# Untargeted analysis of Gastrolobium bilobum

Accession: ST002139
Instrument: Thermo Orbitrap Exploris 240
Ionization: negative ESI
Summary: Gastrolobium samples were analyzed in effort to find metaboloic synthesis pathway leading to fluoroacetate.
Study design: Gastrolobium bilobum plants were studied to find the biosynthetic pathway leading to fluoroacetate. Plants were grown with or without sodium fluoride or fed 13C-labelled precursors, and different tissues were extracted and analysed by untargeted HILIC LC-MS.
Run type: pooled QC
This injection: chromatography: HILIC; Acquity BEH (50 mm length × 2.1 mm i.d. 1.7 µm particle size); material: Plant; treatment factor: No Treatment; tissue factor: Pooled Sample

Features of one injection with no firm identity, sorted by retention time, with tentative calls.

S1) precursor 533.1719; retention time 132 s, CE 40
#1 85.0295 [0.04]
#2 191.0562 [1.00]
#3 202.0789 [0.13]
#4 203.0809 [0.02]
Tentative composition C19H33O17-. Estimated probability 0.82.
Peak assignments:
- 191.0562 C7H11O6-

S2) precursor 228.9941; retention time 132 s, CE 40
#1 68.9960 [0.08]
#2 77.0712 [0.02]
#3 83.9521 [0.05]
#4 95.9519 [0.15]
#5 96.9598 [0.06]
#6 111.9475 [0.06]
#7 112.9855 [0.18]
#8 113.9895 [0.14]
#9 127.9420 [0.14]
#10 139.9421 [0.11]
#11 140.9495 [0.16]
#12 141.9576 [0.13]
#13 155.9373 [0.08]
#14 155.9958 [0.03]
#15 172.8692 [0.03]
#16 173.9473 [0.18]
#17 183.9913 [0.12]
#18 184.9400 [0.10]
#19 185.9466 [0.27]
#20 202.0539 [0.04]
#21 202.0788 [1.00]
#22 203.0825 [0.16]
Reads as inorganic or metal-containing ion. Estimated probability 0.80.

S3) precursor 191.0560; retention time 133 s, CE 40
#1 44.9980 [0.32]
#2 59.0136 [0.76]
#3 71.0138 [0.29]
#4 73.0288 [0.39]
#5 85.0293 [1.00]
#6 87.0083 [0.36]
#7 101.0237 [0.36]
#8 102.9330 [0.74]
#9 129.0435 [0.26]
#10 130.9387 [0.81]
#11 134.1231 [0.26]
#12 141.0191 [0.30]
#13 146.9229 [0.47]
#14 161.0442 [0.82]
Ion C7H11O6-, likely [M-H]- of C7H12O6; structure open. Estimated probability 0.72.
Peak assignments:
- 44.9980 CHO2-
- 59.0136 C2H3O2-
- 71.0138 C3H3O2-
- 73.0288 C3H5O2-
- 85.0293 C4H5O2-
- 87.0083 C3H3O3-
- 101.0237 C4H5O3- (C3H6O3 lost)
- 141.0191 C6H5O4- (CH6O2 lost)

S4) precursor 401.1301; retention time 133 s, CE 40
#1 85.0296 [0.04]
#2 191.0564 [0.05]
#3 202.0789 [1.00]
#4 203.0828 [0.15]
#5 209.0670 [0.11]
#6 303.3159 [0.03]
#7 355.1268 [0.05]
Tentative composition C14H25O13-. Another ion of the same compound would help confirm this. Much of the strong signal is not assigned to this ion.

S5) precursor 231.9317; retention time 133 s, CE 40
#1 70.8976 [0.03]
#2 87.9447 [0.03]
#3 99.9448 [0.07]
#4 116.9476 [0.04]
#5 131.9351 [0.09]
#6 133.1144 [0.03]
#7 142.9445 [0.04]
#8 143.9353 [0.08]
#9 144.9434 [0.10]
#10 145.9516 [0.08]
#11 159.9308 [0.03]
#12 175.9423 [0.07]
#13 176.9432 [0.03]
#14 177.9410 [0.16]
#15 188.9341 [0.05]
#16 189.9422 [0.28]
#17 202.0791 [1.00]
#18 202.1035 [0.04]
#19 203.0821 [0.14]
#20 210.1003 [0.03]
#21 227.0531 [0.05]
Reads as inorganic or metal-containing ion. Estimated probability 0.80.

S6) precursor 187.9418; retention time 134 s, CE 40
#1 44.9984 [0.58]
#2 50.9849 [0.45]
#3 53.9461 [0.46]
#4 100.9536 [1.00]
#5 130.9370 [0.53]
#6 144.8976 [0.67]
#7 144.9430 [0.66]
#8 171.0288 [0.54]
Reads as inorganic or metal-containing ion. Estimated probability 0.65.

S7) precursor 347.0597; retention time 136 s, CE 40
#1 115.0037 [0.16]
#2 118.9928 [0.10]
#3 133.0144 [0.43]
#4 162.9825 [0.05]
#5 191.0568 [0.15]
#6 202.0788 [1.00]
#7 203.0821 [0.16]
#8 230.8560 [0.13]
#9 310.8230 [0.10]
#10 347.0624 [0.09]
Ion formula C11H16NaO11-; adduct and structure open. Another ion of the same compound would help confirm this. Much of the strong signal is not assigned to this ion.

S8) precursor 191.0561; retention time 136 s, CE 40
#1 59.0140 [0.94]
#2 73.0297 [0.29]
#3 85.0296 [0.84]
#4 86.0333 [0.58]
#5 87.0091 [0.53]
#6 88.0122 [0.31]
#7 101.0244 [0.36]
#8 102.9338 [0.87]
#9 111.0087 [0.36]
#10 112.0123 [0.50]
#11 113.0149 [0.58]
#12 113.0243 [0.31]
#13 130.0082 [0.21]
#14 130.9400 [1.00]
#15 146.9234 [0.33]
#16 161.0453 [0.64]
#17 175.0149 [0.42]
Ion formula C7H11O6-; adduct and structure open. Much of the strong signal is not assigned to this ion.

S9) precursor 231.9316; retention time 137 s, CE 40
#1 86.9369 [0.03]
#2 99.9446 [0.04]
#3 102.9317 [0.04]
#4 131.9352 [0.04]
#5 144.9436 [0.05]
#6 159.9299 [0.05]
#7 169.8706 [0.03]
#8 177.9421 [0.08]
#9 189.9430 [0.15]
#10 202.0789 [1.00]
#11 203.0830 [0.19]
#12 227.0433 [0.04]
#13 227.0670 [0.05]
Reads as inorganic or metal-containing ion. Estimated probability 0.80.

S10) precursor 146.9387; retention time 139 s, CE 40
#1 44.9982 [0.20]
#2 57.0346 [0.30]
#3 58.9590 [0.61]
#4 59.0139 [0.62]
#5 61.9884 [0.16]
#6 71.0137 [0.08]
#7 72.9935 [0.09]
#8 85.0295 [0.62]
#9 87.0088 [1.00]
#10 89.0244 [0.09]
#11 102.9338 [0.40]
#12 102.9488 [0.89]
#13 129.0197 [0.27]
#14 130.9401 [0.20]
Losses from the precursor: CO2 to 102.9488. The spectrum may be mixed.

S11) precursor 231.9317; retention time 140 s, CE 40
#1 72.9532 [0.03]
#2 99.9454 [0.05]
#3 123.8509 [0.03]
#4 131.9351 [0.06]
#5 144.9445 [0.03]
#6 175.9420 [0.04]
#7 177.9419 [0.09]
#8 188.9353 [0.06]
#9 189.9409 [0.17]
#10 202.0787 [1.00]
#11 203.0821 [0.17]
Reads as inorganic or metal-containing ion. Estimated probability 0.80.

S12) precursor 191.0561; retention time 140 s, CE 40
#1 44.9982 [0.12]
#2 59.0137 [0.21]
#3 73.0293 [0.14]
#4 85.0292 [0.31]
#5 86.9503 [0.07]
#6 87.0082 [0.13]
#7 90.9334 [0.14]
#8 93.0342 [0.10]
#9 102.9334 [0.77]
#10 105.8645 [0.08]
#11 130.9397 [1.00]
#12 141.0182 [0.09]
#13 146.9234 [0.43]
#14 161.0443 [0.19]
Ion C7H11O6-, likely [M-H]- of C7H12O6; structure open. Much of the strong signal is not assigned to this ion.

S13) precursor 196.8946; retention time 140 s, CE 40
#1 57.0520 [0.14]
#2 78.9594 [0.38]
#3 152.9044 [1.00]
Reads as inorganic or metal-containing ion. A better scan would help confirm this. Estimated probability 0.78.

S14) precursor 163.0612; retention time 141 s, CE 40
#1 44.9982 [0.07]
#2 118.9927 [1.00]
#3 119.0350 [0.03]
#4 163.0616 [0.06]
Ion formula C6H11O5-; adduct and structure open. Much of the strong signal is not assigned to this ion. The spectrum may be mixed.

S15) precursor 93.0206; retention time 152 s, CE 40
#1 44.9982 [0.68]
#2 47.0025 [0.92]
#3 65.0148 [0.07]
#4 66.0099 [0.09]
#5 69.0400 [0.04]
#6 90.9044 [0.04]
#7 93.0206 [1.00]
Tentative composition C3HN4-. Possibly formed in the source. Much of the strong signal is not assigned to this ion. The spectrum may be mixed.

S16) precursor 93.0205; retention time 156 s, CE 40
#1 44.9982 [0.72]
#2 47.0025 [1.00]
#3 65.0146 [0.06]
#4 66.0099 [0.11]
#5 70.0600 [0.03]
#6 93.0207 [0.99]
Ion formula C3HN4-; adduct and structure open. Possibly formed in the source. Much of the strong signal is not assigned to this ion. The spectrum may be mixed.
